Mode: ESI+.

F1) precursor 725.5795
85.102 (12, C6H13+), 87.045 (19, C4H7O2+), 89.060 (100), 117.091 (10, C6H13O2+), 131.107 (33, C7H15O2+), 133.086 (51), 145.122 (6, C8H17O2+), 149.117 (9, C7H17O3+), 177.112 (19), 221.138 (7)
Call: Tentative composition C39H81O11+. Another ion of the same compound would help confirm this. Estimated probability 0.55. Eluted at 6.2 min.

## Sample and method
Listed for the study as a whole: Homo sapiens, environmental samples
Instrument: Orbitrap (Q-Exactive)
Study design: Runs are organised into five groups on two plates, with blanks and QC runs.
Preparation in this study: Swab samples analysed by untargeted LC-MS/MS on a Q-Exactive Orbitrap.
Material: swab
